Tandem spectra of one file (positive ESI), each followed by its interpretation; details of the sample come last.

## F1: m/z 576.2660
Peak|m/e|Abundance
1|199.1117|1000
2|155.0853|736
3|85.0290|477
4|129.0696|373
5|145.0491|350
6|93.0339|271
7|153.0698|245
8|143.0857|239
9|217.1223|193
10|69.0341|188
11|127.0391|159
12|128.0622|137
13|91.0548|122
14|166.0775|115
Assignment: [M+NH4]+ of C26H38O13; a weak lead is OCCCCC(C=CC#CC#CC=CCOC1OC(CO)C(O)C(O)C1O)OC1OC(CO)C(O)C(O)C1O or something close to it. Class: Fatty Acyls. Estimated probability 0.51. Retention 278 s.
Structure candidates for C26H38O13 [M+NH4]+, most likely first: OCC=CC#CC#CC=CC(CCCCO)OC1OC(CO)C(O)C(O)C1OC1OC(CO)C(O)C(O)C1O (10%); CC=CC#CC#CC(O)C(C=CCCCO)OC1OC(COC2OC(CO)C(O)C(O)C2O)C(O)C(O)C1O (7%); OCCCCC(C=CC#CC#CC=CCOC1OC(CO)C(O)C(O)C1O)OC1OC(CO)C(O)C(O)C1O (4%); other (79%)
Annotated peaks: 69.0341 C4H5O+; 85.0290 C4H5O2+; 91.0548 C7H7+; 93.0339 C6H5O+; 127.0391 C6H7O3+; 128.0622 C10H8+•; 129.0696 C10H9+; 143.0857 C11H11+; 145.0491 C6H9O4+; 153.0698 C12H9+; 155.0853 C12H11+; 166.0775 C13H10+•; 199.1117 C14H15O+; 217.1223 C14H17O2+

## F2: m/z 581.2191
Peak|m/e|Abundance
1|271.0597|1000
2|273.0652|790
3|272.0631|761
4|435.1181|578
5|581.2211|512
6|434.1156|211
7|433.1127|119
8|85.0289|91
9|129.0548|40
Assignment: Best ion formula, uncertain: C26H38NaO13+. This scan alone may not settle the call. Estimated probability 0.86. Retention 278 s.
Annotated peaks: 85.0289 C4H5O2+; 129.0548 C6H9O3+; 271.0597 C15H11O5+; 433.1127 C19H22NaO10+; 581.2211 C26H38NaO13+ (precursor)

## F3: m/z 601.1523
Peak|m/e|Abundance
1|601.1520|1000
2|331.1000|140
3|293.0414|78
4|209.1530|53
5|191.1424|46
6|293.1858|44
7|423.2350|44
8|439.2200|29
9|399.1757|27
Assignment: [M+Na]+ of C27H30O14; probably Rhoifolin, CC1OC(OC2C(Oc3cc(O)c4c(=O)cc(-c5ccc(O)cc5)oc4c3)OC(CO)C(O)C2O)C(O)C(O)C1O or a near isomer. Estimated probability 0.77. Retention 278 s.
Structure candidates for C27H30O14 [M+Na]+, most likely first: Rhoifolin, CC1OC(OC2C(Oc3cc(O)c4c(=O)cc(-c5ccc(O)cc5)oc4c3)OC(CO)C(O)C2O)C(O)C(O)C1O (7%); Isorhoifolin, CC1OC(OCC2OC(Oc3cc(O)c4c(=O)cc(-c5ccc(O)cc5)oc4c3)C(O)C(O)C2O)C(O)C(O)C1O (6%); other (87%)
Annotated peaks: 191.1424 C13H19O+; 209.1530 C13H21O2+; 293.0414 C15H10NaO5+; 331.1000 C12H20NaO9+; 601.1520 C27H30NaO14+ (precursor)

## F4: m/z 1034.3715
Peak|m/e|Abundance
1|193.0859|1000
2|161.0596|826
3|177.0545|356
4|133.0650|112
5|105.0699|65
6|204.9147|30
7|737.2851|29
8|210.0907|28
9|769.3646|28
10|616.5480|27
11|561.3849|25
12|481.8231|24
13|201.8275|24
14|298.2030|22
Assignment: Ion C45H64NO26+, likely [M+NH4]+ of C45H60O26; structure open. Estimated probability 0.89. Retention 286 s.
Annotated peaks: 105.0699 C8H9+; 133.0650 C9H9O+; 161.0596 C10H9O2+; 177.0545 C10H9O3+; 193.0859 C11H13O3+

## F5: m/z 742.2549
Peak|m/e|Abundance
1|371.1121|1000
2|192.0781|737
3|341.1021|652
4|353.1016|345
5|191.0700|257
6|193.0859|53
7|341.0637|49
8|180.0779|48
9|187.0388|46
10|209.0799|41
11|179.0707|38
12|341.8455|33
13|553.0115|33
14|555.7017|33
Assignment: Best ion formula, uncertain: C33H44NO18+. Estimated probability 0.68. Retention 287 s.
Annotated peaks: 187.0388 C11H7O3+; 191.0700 C11H11O3+; 192.0781 C11H12O3+•; 193.0859 C11H13O3+; 209.0799 C11H13O4+; 341.1021 C19H17O6+; 353.1016 C20H17O6+; 371.1121 C20H19O7+

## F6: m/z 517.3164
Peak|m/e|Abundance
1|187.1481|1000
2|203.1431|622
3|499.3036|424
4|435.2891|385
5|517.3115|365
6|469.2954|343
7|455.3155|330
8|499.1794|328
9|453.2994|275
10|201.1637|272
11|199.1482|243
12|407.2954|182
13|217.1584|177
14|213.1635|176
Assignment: Ion C30H45O7+, likely [M+H]+ of C30H44O7; structure open. Estimated probability 0.76. Retention 289 s.
Annotated peaks: 187.1481 C14H19+; 199.1482 C15H19+; 201.1637 C15H21+; 203.1431 C14H19O+; 213.1635 C16H21+; 217.1584 C15H21O+; 407.2954 C28H39O2+; 435.2891 C29H39O3+ (CH6O4 lost); 453.2994 C29H41O4+ (CH2O2 + H2O lost); 455.3155 C29H43O4+ (CH2O3 lost); 469.2954 C29H41O5+ (CH4O2 lost); 499.3036 C30H43O6+ (H2O lost); 517.3115 C30H45O7+ (precursor)

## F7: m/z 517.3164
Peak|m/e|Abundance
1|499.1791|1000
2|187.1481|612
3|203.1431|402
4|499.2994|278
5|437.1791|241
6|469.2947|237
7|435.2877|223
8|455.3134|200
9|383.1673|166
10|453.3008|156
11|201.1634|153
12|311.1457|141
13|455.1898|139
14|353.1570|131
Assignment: Ion C30H45O7+, likely [M+H]+ of C30H44O7; structure open. Estimated probability 0.72. Retention 290 s.
Annotated peaks: 187.1481 C14H19+; 201.1634 C15H21+; 203.1431 C14H19O+; 435.2877 C29H39O3+ (CH6O4 lost); 453.3008 C29H41O4+ (CH2O2 + H2O lost); 455.3134 C29H43O4+ (CH2O3 lost); 469.2947 C29H41O5+ (CH4O2 lost)

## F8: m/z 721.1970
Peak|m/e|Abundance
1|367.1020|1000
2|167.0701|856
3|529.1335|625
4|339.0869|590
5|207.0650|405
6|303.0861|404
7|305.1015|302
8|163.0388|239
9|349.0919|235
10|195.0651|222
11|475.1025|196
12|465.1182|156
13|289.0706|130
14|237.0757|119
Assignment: Ion C33H37O18+, likely [M+H]+ of C33H36O18; structure open. Estimated probability 0.89. Retention 291 s.
Annotated peaks: 163.0388 C9H7O3+; 167.0701 C9H11O3+; 195.0651 C10H11O4+; 207.0650 C11H11O4+; 237.0757 C12H13O5+; 289.0706 C15H13O6+; 303.0861 C16H15O6+; 305.1015 C16H17O6+; 339.0869 C19H15O6+; 349.0919 C17H17O8+; 367.1020 C17H19O9+; 465.1182 C25H21O9+; 529.1335 C26H25O12+

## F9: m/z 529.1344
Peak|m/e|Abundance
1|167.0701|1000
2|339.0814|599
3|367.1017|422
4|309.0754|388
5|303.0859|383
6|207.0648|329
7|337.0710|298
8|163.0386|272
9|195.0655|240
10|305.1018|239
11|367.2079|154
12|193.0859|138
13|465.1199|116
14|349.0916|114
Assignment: Ion C26H25O12+, likely [M+H]+ of C26H24O12; structure open. Estimated probability 0.85. Retention 293 s.
Annotated peaks: 163.0386 C9H7O3+; 167.0701 C9H11O3+; 193.0859 C11H13O3+; 195.0655 C10H11O4+; 207.0648 C11H11O4+; 303.0859 C16H15O6+; 305.1018 C16H17O6+; 309.0754 C18H13O5+; 337.0710 C19H13O6+; 349.0916 C17H17O8+; 367.1017 C17H19O9+; 465.1199 C25H21O9+ (CH2O2 + H2O lost)

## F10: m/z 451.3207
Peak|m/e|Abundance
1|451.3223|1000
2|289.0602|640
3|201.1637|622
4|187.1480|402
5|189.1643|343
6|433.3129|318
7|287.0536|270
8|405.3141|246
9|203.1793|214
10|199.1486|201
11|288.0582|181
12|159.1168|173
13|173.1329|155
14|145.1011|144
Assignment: Composition C30H43O3+; not identified further. Class: Prenol lipids. Estimated probability 1.00. Retention 293 s.
Annotated peaks: 145.1011 C11H13+; 159.1168 C12H15+; 173.1329 C13H17+; 187.1480 C14H19+; 189.1643 C14H21+; 199.1486 C15H19+; 201.1637 C15H21+; 203.1793 C15H23+; 405.3141 C29H41O+ (CH2O2 lost); 451.3223 C30H43O3+ (precursor)

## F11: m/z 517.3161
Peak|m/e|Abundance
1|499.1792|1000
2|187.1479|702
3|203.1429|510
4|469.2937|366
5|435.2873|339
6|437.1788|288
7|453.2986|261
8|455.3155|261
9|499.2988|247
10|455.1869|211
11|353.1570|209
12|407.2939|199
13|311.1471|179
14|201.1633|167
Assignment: Ion C30H45O7+, likely [M+H]+ of C30H44O7; structure open. Estimated probability 0.83. Retention 294 s.
Annotated peaks: 187.1479 C14H19+; 201.1633 C15H21+; 203.1429 C14H19O+; 407.2939 C28H39O2+; 435.2873 C29H39O3+ (CH6O4 lost); 453.2986 C29H41O4+ (CH2O2 + H2O lost); 455.3155 C29H43O4+ (CH2O3 lost); 469.2937 C29H41O5+ (CH4O2 lost)

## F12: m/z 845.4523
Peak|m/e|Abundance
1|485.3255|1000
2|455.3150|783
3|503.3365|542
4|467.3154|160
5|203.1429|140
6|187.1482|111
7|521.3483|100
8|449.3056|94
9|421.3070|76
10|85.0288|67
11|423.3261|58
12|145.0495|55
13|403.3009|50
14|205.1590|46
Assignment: [M+H]+ of C42H68O17; a weak lead is CC1(C)CCC2(C(=O)O)C(O)CC3(C)C(=CCC4C5(C)CC(O)C(OC6OC(CO)C(O)C(O)C6OC6OC(CO)C(O)C(O)C6O)C(CO)(CO)C5CCC43C)C2C1 or something close to it. Estimated probability 0.52. Retention 294 s.
Structure candidates for C42H68O17 [M+H]+, most likely first: Platycoside K, CC1(C)CCC2(C(=O)O)C(O)CC3(C)C(=CCC4C5(C)CC(O)C(OC6OC(CO)C(O)C(OC7OC(CO)C(O)C(O)C7O)C6O)C(CO)(CO)C5CCC43C)C2C1 (24%); CC1(C)CCC2(C(=O)O)C(O)CC3(C)C(=CCC4C5(C)CC(O)C(OC6OC(CO)C(O)C(O)C6OC6OC(CO)C(O)C(O)C6O)C(CO)(CO)C5CCC43C)C2C1 (7%); other (69%)
Annotated peaks: 85.0288 C4H5O2+; 145.0495 C6H9O4+; 187.1482 C14H19+; 203.1429 C14H19O+; 205.1590 C14H21O+; 403.3009 C29H39O+; 423.3261 C29H43O2+; 449.3056 C30H41O3+; 455.3150 C29H43O4+; 467.3154 C30H43O4+; 485.3255 C30H45O5+; 503.3365 C30H47O6+; 521.3483 C30H49O7+

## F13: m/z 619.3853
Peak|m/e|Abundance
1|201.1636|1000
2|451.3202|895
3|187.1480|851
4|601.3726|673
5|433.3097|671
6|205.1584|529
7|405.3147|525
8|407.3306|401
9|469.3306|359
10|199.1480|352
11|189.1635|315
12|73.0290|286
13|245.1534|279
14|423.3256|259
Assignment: Ion C35H55O9+, likely [M+H]+ of C35H54O9; structure open. Estimated probability 0.89. Retention 295 s.
Annotated peaks: 73.0290 C3H5O2+; 187.1480 C14H19+; 189.1635 C14H21+; 199.1480 C15H19+; 201.1636 C15H21+; 205.1584 C14H21O+; 245.1534 C16H21O2+; 405.3147 C29H41O+; 407.3306 C29H43O+; 423.3256 C29H43O2+; 451.3202 C30H43O3+; 469.3306 C30H45O4+; 601.3726 C35H53O8+ (H2O lost)

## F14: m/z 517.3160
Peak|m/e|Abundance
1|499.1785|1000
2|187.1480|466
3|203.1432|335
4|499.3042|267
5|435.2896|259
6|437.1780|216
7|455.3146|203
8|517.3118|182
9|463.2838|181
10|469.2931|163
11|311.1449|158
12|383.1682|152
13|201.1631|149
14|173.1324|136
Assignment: Ion C30H45O7+, likely [M+H]+ of C30H44O7; structure open. Estimated probability 0.84. Retention 297 s.
Annotated peaks: 173.1324 C13H17+; 187.1480 C14H19+; 201.1631 C15H21+; 203.1432 C14H19O+; 435.2896 C29H39O3+ (CH6O4 lost); 455.3146 C29H43O4+ (CH2O3 lost); 463.2838 C30H39O4+ (3 H2O lost); 469.2931 C29H41O5+ (CH4O2 lost); 499.3042 C30H43O6+ (H2O lost); 517.3118 C30H45O7+ (precursor)

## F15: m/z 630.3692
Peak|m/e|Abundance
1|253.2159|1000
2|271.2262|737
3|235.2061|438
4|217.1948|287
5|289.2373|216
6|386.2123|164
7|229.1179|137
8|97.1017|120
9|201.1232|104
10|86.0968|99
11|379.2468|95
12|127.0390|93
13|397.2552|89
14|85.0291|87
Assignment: [M+NH4]+ of C28H52O14; a weak lead is O=C(O)CCCCCCCCCCCCCC(O)COC1OC(CO)C(OC2OC(CO)C(O)C(O)C2O)C(O)C1O or something close to it. Estimated probability 0.50. Retention 297 s.
Annotated peaks: 85.0291 C4H5O2+; 97.1017 C7H13+; 127.0390 C6H7O3+; 217.1948 C16H25+; 235.2061 C16H27O+; 253.2159 C16H29O2+; 271.2262 C16H31O3+; 289.2373 C16H33O4+

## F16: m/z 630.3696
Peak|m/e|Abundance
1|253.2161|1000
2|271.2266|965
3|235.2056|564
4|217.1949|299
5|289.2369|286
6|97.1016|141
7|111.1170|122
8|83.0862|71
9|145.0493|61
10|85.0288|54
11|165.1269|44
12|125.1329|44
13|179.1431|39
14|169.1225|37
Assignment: [M+NH4]+ of C28H52O14; a weak lead is O=C(O)CCCCCCCCCCCCCC(O)COC1OC(CO)C(OC2OC(CO)C(O)C(O)C2O)C(O)C1O or something close to it. Estimated probability 0.51. Retention 300 s.
Annotated peaks: 83.0862 C6H11+; 85.0288 C4H5O2+; 97.1016 C7H13+; 111.1170 C8H15+; 125.1329 C9H17+; 145.0493 C6H9O4+; 165.1269 C11H17O+; 217.1949 C16H25+; 235.2056 C16H27O+; 253.2161 C16H29O2+; 271.2266 C16H31O3+; 289.2369 C16H33O4+

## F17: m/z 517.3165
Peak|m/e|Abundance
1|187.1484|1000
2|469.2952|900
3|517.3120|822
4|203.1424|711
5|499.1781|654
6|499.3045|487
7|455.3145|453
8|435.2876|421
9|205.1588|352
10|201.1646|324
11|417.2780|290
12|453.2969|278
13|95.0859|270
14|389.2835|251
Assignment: Ion C30H45O7+, likely [M+H]+ of C30H44O7; structure open. Estimated probability 0.72. Retention 306 s.
Annotated peaks: 95.0859 C7H11+; 187.1484 C14H19+; 201.1646 C15H21+; 203.1424 C14H19O+; 205.1588 C14H21O+; 389.2835 C28H37O+; 417.2780 C29H37O2+; 435.2876 C29H39O3+ (CH6O4 lost); 455.3145 C29H43O4+ (CH2O3 lost); 469.2952 C29H41O5+ (CH4O2 lost); 499.3045 C30H43O6+ (H2O lost); 517.3120 C30H45O7+ (precursor)

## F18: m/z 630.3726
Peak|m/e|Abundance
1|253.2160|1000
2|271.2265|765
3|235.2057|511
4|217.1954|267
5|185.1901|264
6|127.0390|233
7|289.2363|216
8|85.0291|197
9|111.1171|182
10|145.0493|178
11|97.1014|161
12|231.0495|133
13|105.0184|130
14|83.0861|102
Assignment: [M+NH4]+ of C28H52O14; a weak lead is O=C(O)CCCCCCCCCCCCCC(O)COC1OC(CO)C(OC2OC(CO)C(O)C(O)C2O)C(O)C1O or something close to it. Estimated probability 0.51. Retention 306 s.
Annotated peaks: 83.0861 C6H11+; 85.0291 C4H5O2+; 97.1014 C7H13+; 105.0184 C3H5O4+; 111.1171 C8H15+; 127.0390 C6H7O3+; 145.0493 C6H9O4+; 185.1901 C12H25O+; 217.1954 C16H25+; 231.0495 C9H11O7+; 235.2057 C16H27O+; 253.2160 C16H29O2+; 271.2265 C16H31O3+; 289.2363 C16H33O4+

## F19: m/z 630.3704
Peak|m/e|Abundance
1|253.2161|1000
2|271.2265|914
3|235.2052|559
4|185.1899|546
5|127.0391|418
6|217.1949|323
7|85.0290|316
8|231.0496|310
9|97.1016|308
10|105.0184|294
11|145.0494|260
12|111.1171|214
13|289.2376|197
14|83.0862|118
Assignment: [M+NH4]+ of C28H52O14; a weak lead is O=C(O)CCCCCCCCCCCCCC(O)COC1OC(CO)C(OC2OC(CO)C(O)C(O)C2O)C(O)C1O or something close to it. Estimated probability 0.50. Retention 307 s.
Annotated peaks: 83.0862 C6H11+; 85.0290 C4H5O2+; 97.1016 C7H13+; 105.0184 C3H5O4+; 111.1171 C8H15+; 127.0391 C6H7O3+; 145.0494 C6H9O4+; 185.1899 C12H25O+; 217.1949 C16H25+; 231.0496 C9H11O7+; 235.2052 C16H27O+; 253.2161 C16H29O2+; 271.2265 C16H31O3+; 289.2376 C16H33O4+

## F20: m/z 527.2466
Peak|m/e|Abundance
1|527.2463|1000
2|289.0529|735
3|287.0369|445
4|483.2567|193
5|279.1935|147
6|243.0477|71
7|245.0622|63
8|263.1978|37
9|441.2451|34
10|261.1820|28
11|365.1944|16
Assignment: Ion C24H40NaO11+, likely [M+Na]+ of C24H40O11; structure open. Estimated probability 0.89. Retention 308 s.
Annotated peaks: 243.0477 C8H12NaO7+; 245.0622 C8H14NaO7+; 263.1978 C15H28NaO2+; 279.1935 C15H28NaO3+; 287.0369 C9H12NaO9+; 289.0529 C9H14NaO9+; 441.2451 C21H38NaO8+ (C3H2O3 lost); 483.2567 C23H40NaO9+ (CO2 lost); 527.2463 C24H40NaO11+ (precursor)

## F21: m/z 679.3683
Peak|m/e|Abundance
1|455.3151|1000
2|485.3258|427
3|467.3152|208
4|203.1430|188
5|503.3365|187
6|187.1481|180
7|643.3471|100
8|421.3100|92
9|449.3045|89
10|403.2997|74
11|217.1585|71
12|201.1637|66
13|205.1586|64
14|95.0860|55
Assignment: Ion C36H55O12+, likely [M+H]+ of C36H54O12; structure open. Estimated probability 0.76. Retention 311 s.
Annotated peaks: 95.0860 C7H11+; 187.1481 C14H19+; 201.1637 C15H21+; 203.1430 C14H19O+; 205.1586 C14H21O+; 217.1585 C15H21O+; 403.2997 C29H39O+; 421.3100 C29H41O2+; 449.3045 C30H41O3+; 455.3151 C29H43O4+; 467.3152 C30H43O4+; 485.3258 C30H45O5+; 503.3365 C30H47O6+; 643.3471 C36H51O10+ (2 H2O lost)

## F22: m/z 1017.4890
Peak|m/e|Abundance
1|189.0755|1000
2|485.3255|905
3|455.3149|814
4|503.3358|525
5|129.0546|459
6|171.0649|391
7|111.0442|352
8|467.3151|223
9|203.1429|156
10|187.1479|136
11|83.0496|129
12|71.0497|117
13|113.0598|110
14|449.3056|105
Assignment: Ion C49H77O22+, likely [M+H]+ of C49H76O22; structure open. Estimated probability 0.83. Retention 315 s.
Annotated peaks: 71.0497 C4H7O+; 83.0496 C5H7O+; 111.0442 C6H7O2+; 113.0598 C6H9O2+; 129.0546 C6H9O3+; 171.0649 C8H11O4+; 187.1479 C14H19+; 189.0755 C8H13O5+; 203.1429 C14H19O+; 449.3056 C30H41O3+; 455.3149 C29H43O4+; 467.3151 C30H43O4+; 485.3255 C30H45O5+; 503.3358 C30H47O6+

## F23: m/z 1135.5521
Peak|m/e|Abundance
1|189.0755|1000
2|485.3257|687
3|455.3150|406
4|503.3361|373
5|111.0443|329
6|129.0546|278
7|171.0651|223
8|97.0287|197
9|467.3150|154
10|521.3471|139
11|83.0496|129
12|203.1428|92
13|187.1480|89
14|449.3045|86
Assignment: [M+H]+ of C54H86O25; a weak lead is CC(=O)OC1C(O)C(OC2C(OC(=O)C34CCC(C)(C)CC3C3=CCC5C6(C)CC(O)C(OC7OC(CO)C(O)C(O)C7O)C(CO)(CO)C6CCC5(C)C3(C)CC4O)OCC(O)C2O)OC(C)C1OC1OCC(O)C(O)C1O or something close to it. Class: Prenol lipids. Estimated probability 0.52. Retention 316 s.
Annotated peaks: 83.0496 C5H7O+; 97.0287 C5H5O2+; 111.0443 C6H7O2+; 129.0546 C6H9O3+; 171.0651 C8H11O4+; 187.1480 C14H19+; 189.0755 C8H13O5+; 203.1428 C14H19O+; 449.3045 C30H41O3+; 455.3150 C29H43O4+; 467.3150 C30H43O4+; 485.3257 C30H45O5+; 503.3361 C30H47O6+

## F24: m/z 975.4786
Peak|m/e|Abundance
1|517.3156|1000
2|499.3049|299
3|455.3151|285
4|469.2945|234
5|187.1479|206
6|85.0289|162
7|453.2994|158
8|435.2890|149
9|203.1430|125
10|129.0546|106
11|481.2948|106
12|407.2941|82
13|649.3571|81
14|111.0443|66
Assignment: Ion C47H75O21+, likely [M+H]+ of C47H74O21; structure open. This scan alone may not settle the call. Estimated probability 0.87. Retention 317 s.
Annotated peaks: 85.0289 C4H5O2+; 111.0443 C6H7O2+; 129.0546 C6H9O3+; 187.1479 C14H19+; 203.1430 C14H19O+; 407.2941 C28H39O2+; 435.2890 C29H39O3+; 453.2994 C29H41O4+; 455.3151 C29H43O4+; 469.2945 C29H41O5+; 481.2948 C30H41O5+; 499.3049 C30H43O6+; 517.3156 C30H45O7+; 649.3571 C35H53O11+

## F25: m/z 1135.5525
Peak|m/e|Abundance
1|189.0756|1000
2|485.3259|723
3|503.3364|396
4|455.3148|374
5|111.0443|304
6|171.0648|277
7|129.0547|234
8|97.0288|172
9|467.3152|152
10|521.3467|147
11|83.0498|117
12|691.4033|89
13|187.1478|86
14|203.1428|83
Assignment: [M+H]+ of C54H86O25; a weak lead is CC(=O)OC1C(O)C(OC2C(OC(=O)C34CCC(C)(C)CC3C3=CCC5C6(C)CC(O)C(OC7OC(CO)C(O)C(O)C7O)C(CO)(CO)C6CCC5(C)C3(C)CC4O)OCC(O)C2O)OC(C)C1OC1OCC(O)C(O)C1O or something close to it. Class: Prenol lipids. Estimated probability 0.52. Retention 317 s.
Annotated peaks: 83.0498 C5H7O+; 97.0288 C5H5O2+; 111.0443 C6H7O2+; 129.0547 C6H9O3+; 171.0648 C8H11O4+; 187.1478 C14H19+; 189.0756 C8H13O5+; 203.1428 C14H19O+; 455.3148 C29H43O4+; 467.3152 C30H43O4+; 485.3259 C30H45O5+; 503.3364 C30H47O6+; 691.4033 C38H59O11+

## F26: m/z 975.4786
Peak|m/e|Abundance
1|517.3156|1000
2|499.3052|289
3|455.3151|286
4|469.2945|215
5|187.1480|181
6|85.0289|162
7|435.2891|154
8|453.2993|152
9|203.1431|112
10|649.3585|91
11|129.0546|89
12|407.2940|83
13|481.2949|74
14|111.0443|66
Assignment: Ion C47H75O21+, likely [M+H]+ of C47H74O21; structure open. This scan alone may not settle the call. Estimated probability 0.86. Retention 318 s.
Annotated peaks: 85.0289 C4H5O2+; 111.0443 C6H7O2+; 129.0546 C6H9O3+; 187.1480 C14H19+; 203.1431 C14H19O+; 407.2940 C28H39O2+; 435.2891 C29H39O3+; 453.2993 C29H41O4+; 455.3151 C29H43O4+; 469.2945 C29H41O5+; 481.2949 C30H41O5+; 499.3052 C30H43O6+; 517.3156 C30H45O7+; 649.3585 C35H53O11+

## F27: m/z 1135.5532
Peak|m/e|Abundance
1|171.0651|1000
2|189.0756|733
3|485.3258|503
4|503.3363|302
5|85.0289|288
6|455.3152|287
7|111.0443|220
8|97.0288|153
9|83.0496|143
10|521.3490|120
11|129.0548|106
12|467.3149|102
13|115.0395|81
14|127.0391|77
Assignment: [M+H]+ of C54H86O25; a weak lead is CC(=O)OC1C(O)C(OC2C(OC(=O)C34CCC(C)(C)CC3C3=CCC5C6(C)CC(O)C(OC7OC(CO)C(O)C(O)C7O)C(CO)(CO)C6CCC5(C)C3(C)CC4O)OCC(O)C2O)OC(C)C1OC1OCC(O)C(O)C1O or something close to it. Class: Prenol lipids. Estimated probability 0.52. Retention 322 s.
Annotated peaks: 83.0496 C5H7O+; 85.0289 C4H5O2+; 97.0288 C5H5O2+; 111.0443 C6H7O2+; 115.0395 C5H7O3+; 127.0391 C6H7O3+; 129.0548 C6H9O3+; 171.0651 C8H11O4+; 189.0756 C8H13O5+; 455.3152 C29H43O4+; 467.3149 C30H43O4+; 485.3258 C30H45O5+; 503.3363 C30H47O6+

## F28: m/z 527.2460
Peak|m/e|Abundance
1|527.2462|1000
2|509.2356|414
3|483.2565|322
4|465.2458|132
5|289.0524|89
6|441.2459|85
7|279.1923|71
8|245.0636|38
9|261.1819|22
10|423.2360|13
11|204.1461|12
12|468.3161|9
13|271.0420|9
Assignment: Ion C24H40NaO11+, likely [M+Na]+ of C24H40O11; structure open. Estimated probability 0.74. Retention 323 s.
Annotated peaks: 245.0636 C8H14NaO7+; 261.1819 C15H26NaO2+; 279.1923 C15H28NaO3+; 289.0524 C9H14NaO9+; 441.2459 C21H38NaO8+ (C3H2O3 lost); 465.2458 C23H38NaO8+ (CH2O3 lost); 483.2565 C23H40NaO9+ (CO2 lost); 509.2356 C24H38NaO10+ (H2O lost); 527.2462 C24H40NaO11+ (precursor)

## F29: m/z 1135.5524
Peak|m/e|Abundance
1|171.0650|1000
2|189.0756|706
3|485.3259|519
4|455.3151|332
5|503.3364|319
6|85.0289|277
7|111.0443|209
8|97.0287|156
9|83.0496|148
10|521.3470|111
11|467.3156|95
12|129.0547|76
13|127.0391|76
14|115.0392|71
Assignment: [M+H]+ of C54H86O25; a weak lead is CC(=O)OC1C(O)C(OC2C(OC(=O)C34CCC(C)(C)CC3C3=CCC5C6(C)CC(O)C(OC7OC(CO)C(O)C(O)C7O)C(CO)(CO)C6CCC5(C)C3(C)CC4O)OCC(O)C2O)OC(C)C1OC1OCC(O)C(O)C1O or something close to it. Class: Prenol lipids. Estimated probability 0.52. Retention 323 s.
Annotated peaks: 83.0496 C5H7O+; 85.0289 C4H5O2+; 97.0287 C5H5O2+; 111.0443 C6H7O2+; 115.0392 C5H7O3+; 127.0391 C6H7O3+; 129.0547 C6H9O3+; 171.0650 C8H11O4+; 189.0756 C8H13O5+; 455.3151 C29H43O4+; 467.3156 C30H43O4+; 485.3259 C30H45O5+; 503.3364 C30H47O6+

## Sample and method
Species: Platycodon grandiflorus
MS platform: Orbitrap Fusion
Run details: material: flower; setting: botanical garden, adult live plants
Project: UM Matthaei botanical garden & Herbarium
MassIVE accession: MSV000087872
